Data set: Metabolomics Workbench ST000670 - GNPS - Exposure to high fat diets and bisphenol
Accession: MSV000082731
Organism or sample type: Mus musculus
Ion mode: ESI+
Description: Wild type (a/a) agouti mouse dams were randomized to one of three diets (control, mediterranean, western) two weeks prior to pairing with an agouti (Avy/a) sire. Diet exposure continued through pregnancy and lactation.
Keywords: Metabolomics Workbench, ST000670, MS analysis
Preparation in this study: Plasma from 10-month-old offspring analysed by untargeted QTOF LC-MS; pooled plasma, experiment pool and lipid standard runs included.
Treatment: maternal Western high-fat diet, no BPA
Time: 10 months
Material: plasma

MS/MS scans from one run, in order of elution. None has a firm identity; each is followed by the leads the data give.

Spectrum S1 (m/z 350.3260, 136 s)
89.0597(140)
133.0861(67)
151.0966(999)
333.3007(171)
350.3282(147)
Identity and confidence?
[M+NH4]+ of C19H40O4; a weak lead is 2-[2-(2-tridecoxyethoxy)ethoxy]ethanol, CCCCCCCCCCCCCOCCOCCOCCO or something close to it. Estimated probability 0.51.
Peak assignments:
- 151.0966 = C6H15O4+ loss of C13H29N
- 333.3007 = C19H41O4+ loss of NH3
- 350.3282 = C19H44NO4+ precursor
Chance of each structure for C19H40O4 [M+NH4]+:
- 51% 2-[2-(2-tridecoxyethoxy)ethoxy]ethanol, CCCCCCCCCCCCCOCCOCCOCCO
- 49% other

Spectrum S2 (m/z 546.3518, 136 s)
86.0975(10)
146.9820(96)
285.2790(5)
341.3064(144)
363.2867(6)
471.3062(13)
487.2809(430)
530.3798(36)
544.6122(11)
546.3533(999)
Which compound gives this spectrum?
Probably LPC 18:0, C26H54NO7P, as [M+Na]+. Estimated probability 0.74.
Peak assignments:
- 146.9820 = C2H5NaO4P+
- 341.3064 = C21H41O3+
- 487.2809 = C23H45NaO7P+ loss of C3H9N
- 546.3533 = C26H54NNaO7P+ precursor

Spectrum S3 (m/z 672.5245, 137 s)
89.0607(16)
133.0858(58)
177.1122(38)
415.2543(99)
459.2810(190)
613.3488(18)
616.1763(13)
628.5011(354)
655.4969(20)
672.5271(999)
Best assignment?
Tentative composition C34H74NO11+. Estimated probability 0.57.
Peak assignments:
- 89.0607 = C4H9O2+
- 133.0858 = C6H13O3+
- 177.1122 = C8H17O4+
- 415.2543 = C18H39O10+
- 459.2810 = C20H43O11+
- 655.4969 = C34H71O11+ loss of NH3
- 672.5271 = C34H74NO11+ precursor
Chance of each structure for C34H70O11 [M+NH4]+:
- 49% CCCCCCCCCCCCCCOCCOCCOCCOCCOCCOCCOCCOCCOCCOCCO
- 51% other

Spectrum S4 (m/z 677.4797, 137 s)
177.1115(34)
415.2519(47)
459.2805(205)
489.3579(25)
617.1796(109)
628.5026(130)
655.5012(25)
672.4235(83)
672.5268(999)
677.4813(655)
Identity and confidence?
Tentative composition C34H70NaO11+. Another ion of the same compound would help confirm this. Some main peaks are unassigned, so the spectrum may be mixed.

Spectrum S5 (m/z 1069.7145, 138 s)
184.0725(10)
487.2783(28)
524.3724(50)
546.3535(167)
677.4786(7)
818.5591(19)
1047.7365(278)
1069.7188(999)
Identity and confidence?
Tentative composition C52H108N2NaO14P2+.

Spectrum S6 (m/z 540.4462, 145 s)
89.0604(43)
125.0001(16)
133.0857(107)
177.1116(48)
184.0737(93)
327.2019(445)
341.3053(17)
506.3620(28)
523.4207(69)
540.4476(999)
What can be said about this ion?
Likely formula C28H58O8 ([M+NH4]+, ion C28H62NO8+). Estimated probability 0.82.
Peak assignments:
- 184.0737 = C9H12O4+•
- 327.2019 = C14H31O8+
- 523.4207 = C28H59O8+ loss of NH3
- 540.4476 = C28H62NO8+ precursor
Chance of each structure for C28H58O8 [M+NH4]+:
- 41% CCCCCCCCCCCCCCOCCOCCOCCOCCOCCOCCOCCO
- 6% CCCCCCCCCCCCC(C)OCCOCCOCCOCCOCCOCCOCCO (in silico)
- 53% other

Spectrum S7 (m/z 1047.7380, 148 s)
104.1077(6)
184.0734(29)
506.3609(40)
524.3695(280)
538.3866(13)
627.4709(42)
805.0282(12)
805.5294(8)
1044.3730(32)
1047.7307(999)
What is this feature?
Ion formula C52H109N2O14P2+; adduct and structure open.

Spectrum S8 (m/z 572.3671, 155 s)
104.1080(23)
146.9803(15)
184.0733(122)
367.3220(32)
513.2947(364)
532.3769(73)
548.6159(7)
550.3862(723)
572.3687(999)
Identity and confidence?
Ion formula C28H56NNaO7P+; adduct and structure open.

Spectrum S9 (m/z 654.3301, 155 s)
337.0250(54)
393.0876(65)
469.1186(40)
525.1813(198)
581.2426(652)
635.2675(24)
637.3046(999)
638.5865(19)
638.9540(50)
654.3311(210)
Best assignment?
Tentatively CC(C)(C)c1ccc(OP2(=O)OCC3(CO2)COP(=O)(Oc2ccc(C(C)(C)C)cc2C(C)(C)C)OC3)c(C(C)(C)C)c1 (C33H50O8P2, [M+NH4]+). Estimated probability 0.63.
Peak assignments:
- 393.0876 = C15H23O8P2+
- 469.1186 = C21H27O8P2+ loss of C12H27N
- 525.1813 = C25H35O8P2+ loss of C8H19N
- 581.2426 = C29H43O8P2+ loss of C4H11N
- 637.3046 = C33H51O8P2+ loss of NH3
- 654.3311 = C33H54NO8P2+ precursor
Chance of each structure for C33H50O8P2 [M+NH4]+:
- 63% CC(C)(C)c1ccc(OP2(=O)OCC3(CO2)COP(=O)(Oc2ccc(C(C)(C)C)cc2C(C)(C)C)OC3)c(C(C)(C)C)c1
- 37% other

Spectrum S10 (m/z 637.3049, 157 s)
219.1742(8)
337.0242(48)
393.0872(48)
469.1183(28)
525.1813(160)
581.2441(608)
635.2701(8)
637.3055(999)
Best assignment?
Tentative composition C33H51O8P2+. Another ion of the same compound would help confirm this. Estimated probability 0.74.
Peak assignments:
- 393.0872 = C15H23O8P2+
- 469.1183 = C21H27O8P2+ loss of C12H24
- 525.1813 = C25H35O8P2+ loss of C8H16
- 581.2441 = C29H43O8P2+ loss of C4H8
- 637.3055 = C33H51O8P2+ precursor

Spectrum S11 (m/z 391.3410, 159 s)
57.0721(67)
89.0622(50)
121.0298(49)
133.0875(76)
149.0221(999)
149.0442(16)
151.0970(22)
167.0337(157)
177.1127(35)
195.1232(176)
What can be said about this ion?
Ion formula C22H47O5+; adduct and structure open. This scan alone may not settle the call.

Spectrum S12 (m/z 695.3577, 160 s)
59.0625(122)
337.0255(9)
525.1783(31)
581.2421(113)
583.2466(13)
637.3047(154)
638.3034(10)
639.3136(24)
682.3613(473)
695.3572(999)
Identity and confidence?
Tentative composition C35H57N2O8P2+. Another ion of the same compound would help confirm this.

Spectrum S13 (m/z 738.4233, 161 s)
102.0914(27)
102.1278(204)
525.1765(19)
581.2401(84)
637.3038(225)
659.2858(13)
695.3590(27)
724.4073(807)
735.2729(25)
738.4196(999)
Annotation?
Small ions: 102.1278 C6H16N+. Candidate ion formulas, none certain: C42H60NO10+, score 0.32.

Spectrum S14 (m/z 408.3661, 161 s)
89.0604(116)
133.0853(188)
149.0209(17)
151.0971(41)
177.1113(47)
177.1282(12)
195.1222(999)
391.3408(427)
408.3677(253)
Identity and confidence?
[M+NH4]+ of C22H46O5; a weak lead is 2-[2-[2-(2-tetradecoxyethoxy)ethoxy]ethoxy]ethanol, CCCCCCCCCCCCCCOCCOCCOCCOCCO or something close to it. Likely class: Organooxygen compounds. Estimated probability 0.51.
Peak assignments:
- 151.0971 = C6H15O4+
- 195.1222 = C8H19O5+
- 391.3408 = C22H47O5+ loss of NH3
- 408.3677 = C22H50NO5+ precursor
Chance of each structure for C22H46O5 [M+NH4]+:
- 51% 2-[2-[2-(2-tetradecoxyethoxy)ethoxy]ethoxy]ethanol, CCCCCCCCCCCCCCOCCOCCOCCOCCO
- 49% other

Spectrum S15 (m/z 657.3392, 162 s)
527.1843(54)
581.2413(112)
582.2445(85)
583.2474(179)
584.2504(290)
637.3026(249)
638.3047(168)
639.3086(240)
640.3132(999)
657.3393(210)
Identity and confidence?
Precursor loses NH3 to 640.3132. Candidate ion formulas, none certain: C32H53N2O10S+, score 0.19; C39H44F3N4O2+, score 0.11.

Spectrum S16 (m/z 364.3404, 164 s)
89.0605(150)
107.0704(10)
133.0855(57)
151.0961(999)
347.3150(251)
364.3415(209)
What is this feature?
[M+NH4]+ of C20H42O4; probably 2-[2-(2-tetradecoxyethoxy)ethoxy]ethanol, CCCCCCCCCCCCCCOCCOCCOCCO or a near isomer. Estimated probability 0.72.
Peak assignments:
- 151.0961 = C6H15O4+
- 347.3150 = C20H43O4+ loss of NH3
- 364.3415 = C20H46NO4+ precursor
Chance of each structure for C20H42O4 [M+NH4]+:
- 72% 2-[2-(2-tetradecoxyethoxy)ethoxy]ethanol, CCCCCCCCCCCCCCOCCOCCOCCO
- 28% other

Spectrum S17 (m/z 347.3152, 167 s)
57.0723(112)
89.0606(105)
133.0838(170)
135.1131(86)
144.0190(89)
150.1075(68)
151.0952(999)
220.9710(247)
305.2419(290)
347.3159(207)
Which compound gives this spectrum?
Likely formula C20H42O4 ([M+H]+, ion C20H43O4+).

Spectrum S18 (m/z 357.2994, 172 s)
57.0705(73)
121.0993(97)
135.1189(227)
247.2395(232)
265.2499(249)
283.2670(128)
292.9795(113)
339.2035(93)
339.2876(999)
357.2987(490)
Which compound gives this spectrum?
Likely formula C21H40O4 ([M+H]+, ion C21H41O4+). This scan alone may not settle the call. Estimated probability 0.81.
Peak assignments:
- 57.0705 = C4H9+
- 339.2876 = C21H39O3+ loss of H2O
- 357.2987 = C21H41O4+ precursor

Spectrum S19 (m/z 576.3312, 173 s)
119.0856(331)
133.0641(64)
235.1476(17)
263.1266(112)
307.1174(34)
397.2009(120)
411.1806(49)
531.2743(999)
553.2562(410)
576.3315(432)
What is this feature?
Precursor loses C2H7N to 531.2743. Small ions: 119.0856 C9H11+.

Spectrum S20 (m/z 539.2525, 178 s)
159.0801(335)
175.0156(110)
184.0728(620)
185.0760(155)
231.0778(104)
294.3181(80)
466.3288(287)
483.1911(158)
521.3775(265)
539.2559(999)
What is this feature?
Precursor loses C4H8 to 483.1911.

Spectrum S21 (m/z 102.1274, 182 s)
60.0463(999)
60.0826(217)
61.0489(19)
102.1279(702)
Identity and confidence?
Tentative composition C6H16N+. Some main peaks are unassigned, so the spectrum may be mixed.

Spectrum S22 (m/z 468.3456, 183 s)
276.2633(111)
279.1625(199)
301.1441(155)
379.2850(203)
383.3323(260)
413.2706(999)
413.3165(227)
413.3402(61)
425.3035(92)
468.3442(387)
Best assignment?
Ion formula C23H51NO6P+; adduct and structure open. This scan alone may not settle the call.

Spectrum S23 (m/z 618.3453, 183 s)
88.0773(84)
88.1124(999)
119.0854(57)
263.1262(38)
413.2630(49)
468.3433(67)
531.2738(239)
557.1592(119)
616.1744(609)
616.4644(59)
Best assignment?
Small ions: 119.0854 C9H11+, 88.1124 C5H14N+.

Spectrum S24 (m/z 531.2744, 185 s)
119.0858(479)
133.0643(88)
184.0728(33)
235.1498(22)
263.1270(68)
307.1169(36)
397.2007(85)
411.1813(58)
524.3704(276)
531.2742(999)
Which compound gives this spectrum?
Tentative composition C33H39O6+. Another ion of the same compound would help confirm this. Estimated probability 0.80.
Peak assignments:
- 119.0858 = C9H11+
- 133.0643 = C9H9O+
- 263.1270 = C15H19O4+
- 307.1169 = C16H19O6+
- 397.2007 = C24H29O5+ loss of C9H10O
- 411.1813 = C24H27O6+ loss of C9H12
- 531.2742 = C33H39O6+ precursor

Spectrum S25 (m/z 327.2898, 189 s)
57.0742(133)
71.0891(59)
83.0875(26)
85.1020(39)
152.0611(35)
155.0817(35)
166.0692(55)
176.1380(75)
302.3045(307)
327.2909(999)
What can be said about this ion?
Tentative composition C20H39O3+. This scan alone may not settle the call.

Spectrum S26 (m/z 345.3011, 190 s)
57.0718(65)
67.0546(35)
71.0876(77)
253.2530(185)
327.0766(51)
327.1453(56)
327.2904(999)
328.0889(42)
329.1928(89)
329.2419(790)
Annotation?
Tentatively the lipid MG 17:0 (C20H40O4, [M+H]+). This scan alone may not settle the call. Estimated probability 0.58.
Peak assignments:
- 253.2530 = C17H33O+ loss of C3H8O3
- 327.2904 = C20H39O3+ loss of H2O

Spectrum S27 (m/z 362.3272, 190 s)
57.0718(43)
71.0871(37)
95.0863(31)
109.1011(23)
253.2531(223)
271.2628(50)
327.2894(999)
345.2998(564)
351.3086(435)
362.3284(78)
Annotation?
Probably MG 17:0, C20H40O4, as [M+NH4]+. Estimated probability 0.82.
Peak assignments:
- 253.2531 = C17H33O+ loss of C3H11NO3
- 271.2628 = C17H35O2+ loss of C3H9NO2
- 327.2894 = C20H39O3+ loss of H2O + NH3
- 345.2998 = C20H41O4+ loss of NH3
- 362.3284 = C20H44NO4+ precursor

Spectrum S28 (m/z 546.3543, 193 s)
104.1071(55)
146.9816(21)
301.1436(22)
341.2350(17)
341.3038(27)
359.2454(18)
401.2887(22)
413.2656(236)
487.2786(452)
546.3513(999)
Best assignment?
Probably LPC 18:0, C26H54NO7P, as [M+Na]+. Estimated probability 0.82.
Peak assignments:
- 104.1071 = C5H14NO+
- 146.9816 = C2H5NaO4P+
- 341.3038 = C21H41O3+
- 487.2786 = C23H45NaO7P+ loss of C3H9N
- 546.3513 = C26H54NNaO7P+ precursor

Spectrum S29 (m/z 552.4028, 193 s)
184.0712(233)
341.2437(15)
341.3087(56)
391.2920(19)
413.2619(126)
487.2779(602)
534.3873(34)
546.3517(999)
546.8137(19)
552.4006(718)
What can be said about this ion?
Tentative composition C28H59NO7P+. This scan alone may not settle the call. Some main peaks are unassigned, so the spectrum may be mixed.

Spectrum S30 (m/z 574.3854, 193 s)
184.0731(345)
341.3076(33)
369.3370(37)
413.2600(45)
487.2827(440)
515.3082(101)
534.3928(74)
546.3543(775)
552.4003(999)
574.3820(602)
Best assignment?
Ion formula C28H58NNaO7P+; adduct and structure open.
